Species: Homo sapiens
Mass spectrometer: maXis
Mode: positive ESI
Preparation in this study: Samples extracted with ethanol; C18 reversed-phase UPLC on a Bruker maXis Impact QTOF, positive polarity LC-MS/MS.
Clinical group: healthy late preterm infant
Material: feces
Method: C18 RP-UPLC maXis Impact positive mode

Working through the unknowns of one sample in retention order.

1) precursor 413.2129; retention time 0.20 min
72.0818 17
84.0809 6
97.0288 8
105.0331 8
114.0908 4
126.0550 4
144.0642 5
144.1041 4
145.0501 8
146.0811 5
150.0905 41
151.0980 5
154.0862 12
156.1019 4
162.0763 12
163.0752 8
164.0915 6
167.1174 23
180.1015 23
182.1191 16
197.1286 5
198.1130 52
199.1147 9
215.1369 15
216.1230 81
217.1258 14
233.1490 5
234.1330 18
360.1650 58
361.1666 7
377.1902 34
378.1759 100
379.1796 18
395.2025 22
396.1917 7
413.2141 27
Candidate ion formulas, none certain: C20H33N2O5S+ (100% of fragment height); C23H29N2O5+ (96% of fragment height). Losses from the precursor: H2O to 395.2025, H2O + NH3 to 378.1759, 2 H2O to 377.1902. Small ions: 146.0811 C6H12NO3+, 84.0809 C5H10N+, 72.0818 C4H10N+.

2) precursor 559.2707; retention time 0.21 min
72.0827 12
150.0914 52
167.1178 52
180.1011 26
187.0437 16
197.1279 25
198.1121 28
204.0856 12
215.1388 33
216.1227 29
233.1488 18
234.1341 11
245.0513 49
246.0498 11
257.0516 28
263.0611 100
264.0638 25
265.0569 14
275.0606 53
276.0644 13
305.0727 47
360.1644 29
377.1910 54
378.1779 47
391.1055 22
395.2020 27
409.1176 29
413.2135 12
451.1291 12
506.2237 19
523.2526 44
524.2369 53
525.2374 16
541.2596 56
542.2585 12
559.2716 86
Candidate ion formulas, none certain: C29H39N2O9+ (96% of fragment height). Losses from the precursor: H2O to 541.2596, H2O + NH3 to 524.2369, 2 H2O to 523.2526, C6H10O4 to 413.2135. Small ions: 72.0827 C4H10N+.

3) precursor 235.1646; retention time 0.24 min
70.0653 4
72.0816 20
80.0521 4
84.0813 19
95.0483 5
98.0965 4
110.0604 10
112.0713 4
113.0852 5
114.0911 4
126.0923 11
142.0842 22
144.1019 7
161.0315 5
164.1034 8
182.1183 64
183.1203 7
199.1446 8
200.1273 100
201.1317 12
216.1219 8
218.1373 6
Likely formula C10H22N2O4 ([M+H]+, ion C10H23N2O4+). Confidence 0.78.
Candidates for C10H22N2O4 [M+H]+, with the chance of each: 0.08 CC1OC(O)C(NCCCCN)C(O)C1O (in silico); 0.03 CC(O)C(O)C(O)C(C=O)NCCCCN (in silico); 0.89 something else
Assigned peaks: 72.0816 C4H10N+; 84.0813 C5H10N+; 95.0483 C6H7O+; 110.0604 C6H8NO+; 114.0911 C6H12NO+; 126.0923 C7H12NO+; 144.1019 C7H14NO2+ (loss of C3H9NO2); 182.1183 C10H16NO2+ (loss of 2 H2O + NH3); 199.1446 C10H19N2O2+ (loss of 2 H2O); 200.1273 C10H18NO3+ (loss of H2O + NH3)

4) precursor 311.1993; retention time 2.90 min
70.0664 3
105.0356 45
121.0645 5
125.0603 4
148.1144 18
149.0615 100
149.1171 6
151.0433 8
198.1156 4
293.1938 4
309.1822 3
Ion formula probably C16H27N2O4+. Confidence 0.77.
Assigned peaks: 105.0356 C7H5O+; 121.0645 C8H9O+; 148.1144 C10H14N+; 149.0615 C9H9O2+; 198.1156 C10H16NO3+

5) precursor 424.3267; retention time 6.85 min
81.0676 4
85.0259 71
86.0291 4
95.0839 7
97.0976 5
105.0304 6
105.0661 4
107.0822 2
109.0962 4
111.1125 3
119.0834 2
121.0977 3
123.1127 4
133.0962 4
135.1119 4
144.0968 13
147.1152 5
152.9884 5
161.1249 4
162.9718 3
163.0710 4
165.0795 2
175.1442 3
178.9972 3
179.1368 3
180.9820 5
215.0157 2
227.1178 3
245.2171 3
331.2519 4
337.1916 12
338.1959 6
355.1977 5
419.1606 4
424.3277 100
Small ions: 135.1119 C5H15N2O2+, 133.0962 C5H13N2O2+.

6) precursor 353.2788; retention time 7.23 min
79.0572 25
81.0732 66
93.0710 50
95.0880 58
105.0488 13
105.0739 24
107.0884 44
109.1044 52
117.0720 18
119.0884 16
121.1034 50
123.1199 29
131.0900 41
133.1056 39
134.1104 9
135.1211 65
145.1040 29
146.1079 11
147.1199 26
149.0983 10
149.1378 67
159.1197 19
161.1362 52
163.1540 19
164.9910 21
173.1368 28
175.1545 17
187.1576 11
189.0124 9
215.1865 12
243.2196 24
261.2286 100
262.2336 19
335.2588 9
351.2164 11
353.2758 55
Small ions: 121.1034 C9H13+, 95.0880 C7H11+.

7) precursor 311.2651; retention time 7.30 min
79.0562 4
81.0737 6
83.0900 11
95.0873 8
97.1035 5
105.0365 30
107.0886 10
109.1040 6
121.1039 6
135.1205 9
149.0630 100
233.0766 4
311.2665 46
Small ions: 97.1035 C7H13+, 95.0873 C7H11+.

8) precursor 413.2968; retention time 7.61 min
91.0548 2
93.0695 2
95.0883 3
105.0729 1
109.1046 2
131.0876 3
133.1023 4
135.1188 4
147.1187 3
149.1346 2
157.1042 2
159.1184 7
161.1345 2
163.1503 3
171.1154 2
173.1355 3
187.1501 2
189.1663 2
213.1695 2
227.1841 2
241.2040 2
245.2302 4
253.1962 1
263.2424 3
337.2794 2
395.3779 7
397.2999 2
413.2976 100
Small ions: 163.1503 C12H19+, 149.1346 C11H17+, 135.1188 C10H15+.

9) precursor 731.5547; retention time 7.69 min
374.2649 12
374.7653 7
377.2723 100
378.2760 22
Ion formula probably C42H76NaO8+. A better scan would help confirm this. Confidence 0.56.

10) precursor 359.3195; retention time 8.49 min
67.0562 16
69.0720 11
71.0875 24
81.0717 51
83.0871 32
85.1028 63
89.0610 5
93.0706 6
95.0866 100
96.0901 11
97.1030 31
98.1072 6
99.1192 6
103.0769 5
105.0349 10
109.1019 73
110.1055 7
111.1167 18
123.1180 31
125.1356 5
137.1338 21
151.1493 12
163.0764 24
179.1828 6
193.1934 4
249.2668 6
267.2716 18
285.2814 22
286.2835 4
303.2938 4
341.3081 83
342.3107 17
Probably MG 18:0, C21H42O4, as [M+H]+. Confidence 0.72.
Assigned peaks: 67.0562 C5H7+; 69.0720 C5H9+; 71.0875 C5H11+; 81.0717 C6H9+; 83.0871 C6H11+; 85.1028 C6H13+; 93.0706 C7H9+; 95.0866 C7H11+; 97.1030 C7H13+; 99.1192 C7H15+; 103.0769 C5H11O2+; 109.1019 C8H13+; 111.1167 C8H15+; 123.1180 C9H15+; 137.1338 C10H17+; 151.1493 C11H19+; 179.1828 C13H23+; 267.2716 C18H35O+ (loss of C3H8O3); 285.2814 C18H37O2+ (loss of C3H6O2); 303.2938 C18H39O3+ (loss of C3H4O); 341.3081 C21H41O3+ (loss of H2O)

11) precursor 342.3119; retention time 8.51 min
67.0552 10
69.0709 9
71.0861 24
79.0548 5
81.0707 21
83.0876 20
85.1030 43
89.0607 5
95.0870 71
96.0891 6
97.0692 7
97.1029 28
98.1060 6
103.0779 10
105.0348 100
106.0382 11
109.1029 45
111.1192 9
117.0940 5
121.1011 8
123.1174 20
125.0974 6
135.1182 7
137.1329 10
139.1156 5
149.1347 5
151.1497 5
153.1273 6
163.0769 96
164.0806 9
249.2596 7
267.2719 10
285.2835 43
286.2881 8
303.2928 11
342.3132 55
Ion formula probably C21H41O3+. What was isolated is the M+1 isotope of that ion. Confidence 0.86.
